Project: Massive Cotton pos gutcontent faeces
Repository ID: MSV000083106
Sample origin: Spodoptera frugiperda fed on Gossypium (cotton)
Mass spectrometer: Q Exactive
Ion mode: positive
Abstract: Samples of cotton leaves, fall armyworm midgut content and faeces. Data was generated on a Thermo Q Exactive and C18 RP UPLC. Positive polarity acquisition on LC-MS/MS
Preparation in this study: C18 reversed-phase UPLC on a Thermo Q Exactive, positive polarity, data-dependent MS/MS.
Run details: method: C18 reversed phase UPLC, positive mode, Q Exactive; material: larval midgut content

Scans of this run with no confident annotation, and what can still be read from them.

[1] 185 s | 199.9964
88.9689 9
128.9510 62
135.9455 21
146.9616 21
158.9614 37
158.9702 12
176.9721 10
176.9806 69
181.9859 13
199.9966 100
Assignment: Likely inorganic or metal-containing ion.

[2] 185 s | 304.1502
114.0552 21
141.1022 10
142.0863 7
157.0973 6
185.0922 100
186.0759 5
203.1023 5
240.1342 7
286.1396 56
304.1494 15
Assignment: Likely Nicotianamine, NC(CCNC(CCN1CCC1C(=O)O)C(=O)O)C(=O)O (C12H21N3O6, [M+H]+).
Structure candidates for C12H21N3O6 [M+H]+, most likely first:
- 0.75 Nicotianamine, NC(CCNC(CCN1CCC1C(=O)O)C(=O)O)C(=O)O
- 0.25 something else
Peak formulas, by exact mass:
- 304.1494 C12H22N3O6+ precursor
- 286.1396 C12H20N3O5+ (H2O lost)
- 240.1342 C11H18N3O3+ (CH2O2 + H2O lost)
- 203.1023 C8H15N2O4+ (C4H7NO2 lost)
- 186.0759 C8H12NO4+ (piece *C(CCN1CCC1C(=O)O)C(=O)O)
- 185.0922 C8H13N2O3+ (C4H9NO3 lost)
- 157.0973 C7H13N2O2+ (C5H9NO4 lost)
- 142.0863 C7H12NO2+ (C5H10N2O4 lost)
- 141.1022 C7H13N2O+ (C5H9NO5 lost)
- 114.0552 C5H8NO2+ (piece *CN1CCC1C(=O)O)

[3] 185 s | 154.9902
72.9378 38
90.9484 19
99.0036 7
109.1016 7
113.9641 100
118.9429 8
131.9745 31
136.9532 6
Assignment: Likely inorganic or metal-containing ion.

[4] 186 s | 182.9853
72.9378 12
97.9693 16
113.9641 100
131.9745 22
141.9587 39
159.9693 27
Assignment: Likely inorganic or metal-containing ion.

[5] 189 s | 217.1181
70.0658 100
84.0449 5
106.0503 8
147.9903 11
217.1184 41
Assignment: [M+H]+ of C9H16N2O4; a weak lead is prolylthreonine, CC(O)C(NC(=O)C1CCCN1)C(=O)O or something close to it. Class: Carboxylic acids and derivatives.
Structure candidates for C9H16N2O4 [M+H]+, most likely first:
- 0.62 prolylthreonine, CC(O)C(NC(=O)C1CCCN1)C(=O)O
- 0.03 CC(CO)(NC(=O)C1CCCN1)C(=O)O
- 0.35 something else
Peak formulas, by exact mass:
- 217.1184 C9H17N2O4+ precursor
- 106.0503 C3H8NO3+ (C6H9NO lost)
- 84.0449 C4H6NO+ (C5H11NO3 lost)
- 70.0658 C4H8N+ (C5H9NO4 lost)

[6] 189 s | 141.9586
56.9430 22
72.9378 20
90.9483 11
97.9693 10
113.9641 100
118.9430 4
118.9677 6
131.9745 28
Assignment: Likely inorganic or metal-containing ion.

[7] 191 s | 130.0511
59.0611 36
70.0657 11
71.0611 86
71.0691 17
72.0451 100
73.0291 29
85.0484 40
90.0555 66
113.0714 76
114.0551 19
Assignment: By mass alone: 114.0551 C5H8NO2+, 90.0555 C3H8NO2+, 73.0291 C3H5O2+, 72.0451 C3H6NO+, 70.0657 C4H8N+.

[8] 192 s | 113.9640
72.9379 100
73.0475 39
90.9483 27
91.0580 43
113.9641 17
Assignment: Probably not a sample metabolite as such: iron adduct ion, FeC2H4NO+.

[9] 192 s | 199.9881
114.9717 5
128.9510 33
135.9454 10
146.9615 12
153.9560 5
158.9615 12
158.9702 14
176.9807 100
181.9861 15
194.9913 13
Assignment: Likely inorganic or metal-containing ion.

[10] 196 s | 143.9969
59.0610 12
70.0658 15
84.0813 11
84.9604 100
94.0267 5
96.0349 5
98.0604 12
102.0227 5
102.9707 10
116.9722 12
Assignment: Probably not a sample metabolite as such: calcium adduct ion, CaC3H6NO3+. This scan alone may not settle the call.

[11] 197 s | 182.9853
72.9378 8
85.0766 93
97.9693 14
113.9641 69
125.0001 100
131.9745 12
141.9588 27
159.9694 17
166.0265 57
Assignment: Likely inorganic or metal-containing ion. This scan alone may not settle the call.

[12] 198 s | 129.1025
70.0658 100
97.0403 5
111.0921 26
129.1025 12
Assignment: Ion C6H13N2O+, likely [M+H]+ of C6H12N2O; structure open.
Peak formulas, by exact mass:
- 129.1025 C6H13N2O+ precursor
- 111.0921 C6H11N2+ (H2O lost)
- 70.0658 C4H8N+ (C2H5NO lost)

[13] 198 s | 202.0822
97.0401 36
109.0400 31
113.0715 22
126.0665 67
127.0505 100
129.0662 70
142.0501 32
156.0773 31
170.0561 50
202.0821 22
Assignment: Ion C7H12N3O4+, likely [M+H]+ of C7H11N3O4; structure open.
Peak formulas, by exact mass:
- 202.0821 C7H12N3O4+ precursor
- 170.0561 C6H8N3O3+ (CH4O lost)
- 156.0773 C6H10N3O2+ (CH2O2 lost)
- 142.0501 C6H8NO3+ (CH4N2O lost)
- 129.0662 C5H9N2O2+ (C2H3NO2 lost)
- 127.0505 C5H7N2O2+ (C2H5NO2 lost)
- 126.0665 C5H8N3O+ (C2H4O3 lost)
- 113.0715 C5H9N2O+ (C2H3NO3 lost)
- 109.0400 C5H5N2O+ (C2H7NO3 lost)
- 97.0401 C4H5N2O+ (C3H7NO3 lost)

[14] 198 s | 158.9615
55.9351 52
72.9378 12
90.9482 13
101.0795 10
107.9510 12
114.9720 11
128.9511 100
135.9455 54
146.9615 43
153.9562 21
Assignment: Likely inorganic or metal-containing ion.

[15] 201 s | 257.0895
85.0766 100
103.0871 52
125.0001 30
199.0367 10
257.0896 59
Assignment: Best ion formula, uncertain: C7H18N2O6P+.
Peak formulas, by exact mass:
- 257.0896 C7H18N2O6P+ precursor
- 199.0367 C5H12O6P+ (C2H6N2 lost)
- 125.0001 C2H6O4P+ (C5H12N2O2 lost)
- 103.0871 C4H11N2O+ (C3H7O5P lost)
- 85.0766 C4H9N2+ (C3H9O6P lost)

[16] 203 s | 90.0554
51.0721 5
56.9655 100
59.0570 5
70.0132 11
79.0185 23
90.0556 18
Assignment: Best ion formula, uncertain: C3H8NO2+. Some main peaks are unassigned, so the spectrum may be mixed.

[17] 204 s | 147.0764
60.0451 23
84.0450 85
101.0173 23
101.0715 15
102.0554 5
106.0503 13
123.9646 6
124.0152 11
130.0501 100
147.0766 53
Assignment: Likely Glutamine, NC(=O)CCC(N)C(=O)O (C5H10N2O3, [M+H]+).
Structure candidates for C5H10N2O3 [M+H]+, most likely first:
- 0.78 Glutamine, NC(=O)CCC(N)C(=O)O
- 0.22 something else
Peak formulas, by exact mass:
- 147.0766 C5H11N2O3+ precursor
- 130.0501 C5H8NO3+ (NH3 lost)
- 106.0503 C3H8NO3+ (C2H3N lost)
- 102.0554 C4H8NO2+ (CH3NO lost)
- 101.0715 C4H9N2O+ (CH2O2 lost)
- 84.0450 C4H6NO+ (CH5NO2 lost)
- 60.0451 C2H6NO+ (C3H5NO2 lost)

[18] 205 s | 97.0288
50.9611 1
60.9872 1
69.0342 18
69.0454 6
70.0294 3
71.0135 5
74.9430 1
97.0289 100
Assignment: Ion C5H5O2+, likely [M+H]+ of C5H4O2; structure open. This scan alone may not settle the call.
Structure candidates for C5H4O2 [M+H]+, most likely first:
- 0.36 4-Pyrone, O=c1ccocc1
- 0.04 C#CC(=O)C=CO (in silico)
- 0.60 something else
Peak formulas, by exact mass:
- 97.0289 C5H5O2+ precursor
- 71.0135 C3H3O2+ (C2H2 lost)
- 69.0342 C4H5O+ (CO lost)

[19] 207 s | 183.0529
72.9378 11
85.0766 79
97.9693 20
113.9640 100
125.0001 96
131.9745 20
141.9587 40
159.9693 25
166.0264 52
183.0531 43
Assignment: Best ion formula, uncertain: C4H12N2O4P+.
Structure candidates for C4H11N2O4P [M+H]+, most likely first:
- 0.12 CC(N)=NCCOP(=O)(O)O (in silico)
- 0.88 something else
Peak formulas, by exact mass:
- 183.0531 C4H12N2O4P+ precursor
- 166.0264 C4H9NO4P+ (NH3 lost)
- 125.0001 C2H6O4P+ (C2H6N2 lost)
- 85.0766 C4H9N2+ (H3PO4 lost)

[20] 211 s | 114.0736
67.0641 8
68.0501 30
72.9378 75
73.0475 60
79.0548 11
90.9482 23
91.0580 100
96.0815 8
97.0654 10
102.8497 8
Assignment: Unassigned.

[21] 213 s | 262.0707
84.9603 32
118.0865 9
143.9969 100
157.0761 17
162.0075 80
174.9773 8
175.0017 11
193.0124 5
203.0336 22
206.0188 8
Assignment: Probably not a sample metabolite as such: calcium adduct ion, CaC7H16N3O5+.

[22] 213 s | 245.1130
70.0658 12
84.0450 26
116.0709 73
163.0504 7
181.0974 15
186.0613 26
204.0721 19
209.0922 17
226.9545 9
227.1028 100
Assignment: [M+H]+ of C10H16N2O5; a weak lead is Glu-Pro, NC(CCC(=O)O)C(=O)N1CCCC1C(=O)O or something close to it.
Structure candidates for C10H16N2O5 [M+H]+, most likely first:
- 0.53 Glu-Pro, NC(CCC(=O)O)C(=O)N1CCCC1C(=O)O
- 0.47 something else
Peak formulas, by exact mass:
- 227.1028 C10H15N2O4+ (H2O lost)
- 209.0922 C10H13N2O3+ (2 H2O lost)
- 181.0974 C9H13N2O2+ (CH2O2 + H2O lost)
- 163.0504 C8H7N2O2+ (C2H10O3 lost)
- 116.0709 C5H10NO2+ (C5H7NO3 lost)
- 84.0450 C4H6NO+ (C6H11NO4 lost)
- 70.0658 C4H8N+ (C6H9NO5 lost)

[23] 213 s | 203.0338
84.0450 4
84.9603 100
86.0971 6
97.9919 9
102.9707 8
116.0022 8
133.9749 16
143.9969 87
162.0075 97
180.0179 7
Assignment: Probably not a sample metabolite as such: calcium adduct ion, CaC5H11N2O4+.

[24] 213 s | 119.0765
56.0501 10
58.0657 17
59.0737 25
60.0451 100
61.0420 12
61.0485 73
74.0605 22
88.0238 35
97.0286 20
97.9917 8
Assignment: By mass alone: 58.0657 C3H8N+.

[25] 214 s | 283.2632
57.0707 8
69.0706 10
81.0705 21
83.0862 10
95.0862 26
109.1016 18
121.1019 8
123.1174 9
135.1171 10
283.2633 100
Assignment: Ion C18H35O2+, likely [M+H]+ of C18H34O2; structure open.
Peak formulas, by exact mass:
- 283.2633 C18H35O2+ precursor
- 135.1171 C10H15+ (C8H20O2 lost)
- 123.1174 C9H15+ (C9H20O2 lost)
- 121.1019 C9H13+ (C9H22O2 lost)
- 109.1016 C8H13+ (C10H22O2 lost)
- 95.0862 C7H11+ (C11H24O2 lost)
- 83.0862 C6H11+
- 81.0705 C6H9+
- 69.0706 C5H9+
- 57.0707 C4H9+

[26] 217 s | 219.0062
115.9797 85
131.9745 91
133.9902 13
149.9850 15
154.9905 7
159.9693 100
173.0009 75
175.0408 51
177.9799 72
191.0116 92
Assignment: Likely inorganic or metal-containing ion.

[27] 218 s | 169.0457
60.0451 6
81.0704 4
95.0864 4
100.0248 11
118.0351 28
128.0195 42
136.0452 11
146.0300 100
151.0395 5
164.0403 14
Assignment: Probably not a sample metabolite as such: magnesium adduct ion, MgC5H9N2O3+.

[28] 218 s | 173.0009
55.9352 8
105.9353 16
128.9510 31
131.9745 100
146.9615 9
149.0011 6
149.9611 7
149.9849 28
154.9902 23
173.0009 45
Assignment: Likely inorganic or metal-containing ion.

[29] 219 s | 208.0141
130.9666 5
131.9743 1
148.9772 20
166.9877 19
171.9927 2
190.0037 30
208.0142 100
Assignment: Likely inorganic or metal-containing ion.

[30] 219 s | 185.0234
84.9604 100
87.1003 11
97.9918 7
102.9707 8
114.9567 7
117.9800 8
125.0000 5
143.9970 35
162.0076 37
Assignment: Probably not a sample metabolite as such: calcium adduct ion, CaC5H9N2O3+.

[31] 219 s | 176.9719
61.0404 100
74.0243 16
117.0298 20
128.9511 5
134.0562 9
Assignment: Likely inorganic or metal-containing ion. This scan alone may not settle the call.

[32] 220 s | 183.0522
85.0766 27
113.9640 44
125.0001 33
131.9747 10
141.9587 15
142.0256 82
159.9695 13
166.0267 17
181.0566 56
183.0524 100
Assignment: Neutral losses: NH3 to 166.0267, H3PO4 to 85.0766. By mass alone: 85.0766 C4H9N2+.

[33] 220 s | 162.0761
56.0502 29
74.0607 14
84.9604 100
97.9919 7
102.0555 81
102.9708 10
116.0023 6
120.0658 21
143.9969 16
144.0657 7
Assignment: Ion C6H12NO4+, likely [M+H]+ of C6H11NO4; structure open.
Structure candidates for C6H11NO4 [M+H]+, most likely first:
- 0.15 N-acetyl-threonine, CC(=O)NC(C(=O)O)C(C)O
- 0.05 O-acetyl-threonine, CC(=O)OC(C)C(N)C(=O)O
- 0.80 something else
Peak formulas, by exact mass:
- 144.0657 C6H10NO3+ (H2O lost)
- 120.0658 C4H10NO3+ (C2H2O lost)
- 102.0555 C4H8NO2+ (C2H4O2 lost)
- 74.0607 C3H8NO+ (C3H4O3 lost)
- 56.0502 C3H6N+ (C3H6O4 lost)

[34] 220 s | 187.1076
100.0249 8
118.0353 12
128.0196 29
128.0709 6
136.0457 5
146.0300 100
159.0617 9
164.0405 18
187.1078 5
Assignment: The ion is C8H15N2O3+. This scan alone may not settle the call. Some main peaks are unassigned, so the spectrum may be mixed.
